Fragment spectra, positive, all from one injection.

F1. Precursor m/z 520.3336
87.044 ; intensité 100 (C4H7O2+)
89.060 ; intensité 72 (C4H9O2+)
95.049 ; intensité 3
103.039 ; intensité 4
103.076 ; intensité 6 (C5H11O2+)
113.060 ; intensité 4 (C6H9O2+)
117.055 ; intensité 9 (C5H9O3+)
117.091 ; intensité 3
131.071 ; intensité 23 (C6H11O3+)
133.086 ; intensité 47 (C6H13O3+)
147.102 ; intensité 3
157.087 ; intensité 2
175.097 ; intensité 17 (C8H15O4+)
177.112 ; intensité 14 (C8H17O4+)
219.123 ; intensité 6 (C10H19O5+)
221.138 ; intensité 2
259.155 ; intensité 3
471.283 ; intensité 3
Annotation: [M+NH4]+ of C22H46O12; best candidate, uncertain: undecaethylene glycol, OCCOCCOCCOCCOCCOCCOCCOCCOCCOCCOCCO. Likely class: Organooxygen compounds. RT = 4.8 min.
Chance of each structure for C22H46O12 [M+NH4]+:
  undecaethylene glycol, OCCOCCOCCOCCOCCOCCOCCOCCOCCOCCOCCO (0.69)
  something else (0.31)

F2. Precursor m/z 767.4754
89.060 ; intensité 51 (C4H9O2+)
114.091 ; intensité 41 (C6H12NO+)
116.071 ; intensité 15 (C5H10NO2+)
133.086 ; intensité 17 (C6H13O3+)
204.124 ; intensité 33 (C9H18NO4+)
248.150 ; intensité 47 (C11H22NO5+)
264.181 ; intensité 15 (C12H26NO5+)
292.176 ; intensité 85 (C13H26NO6+)
308.207 ; intensité 12 (C14H30NO6+)
336.202 ; intensité 100 (C15H30NO7+)
380.228 ; intensité 99 (C17H34NO8+)
424.255 ; intensité 91
468.281 ; intensité 73
512.308 ; intensité 65
556.335 ; intensité 30
600.360 ; intensité 15
722.452 ; intensité 16
750.453 ; intensité 45
Annotation: Ion formula probably C33H71N2O17+. This ion alone may not settle the call. RT = 4.8 min

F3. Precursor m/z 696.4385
87.044 ; intensité 17 (C4H7O2+)
89.060 ; intensité 100 (C4H9O2+ (piece *CCOCCO))
107.071 ; intensité 1
117.091 ; intensité 2
131.071 ; intensité 5 (C6H11O3+)
133.086 ; intensité 61 (C6H13O3+ (piece *CCOCCOCCO))
175.097 ; intensité 3
177.112 ; intensité 17 (C8H17O4+ (piece *CCOCCOCCOCCO))
221.139 ; intensité 2
679.413 ; intensité 3
Annotation: [M+NH4]+ of C30H62O16, probably HO-PEG15-OH, OCCOCCOCCOCCOCCOCCOCCOCCOCCOCCOCCOCCOCCOCCOCCO. Likely class: Organooxygen compounds. RT = 4.8 min.
Chance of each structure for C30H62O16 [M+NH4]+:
  HO-PEG15-OH, OCCOCCOCCOCCOCCOCCOCCOCCOCCOCCOCCOCCOCCOCCOCCO (0.89)
  something else (0.11)

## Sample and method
Source given for the study: environmental samples
MS platform: Q Exactive
Material: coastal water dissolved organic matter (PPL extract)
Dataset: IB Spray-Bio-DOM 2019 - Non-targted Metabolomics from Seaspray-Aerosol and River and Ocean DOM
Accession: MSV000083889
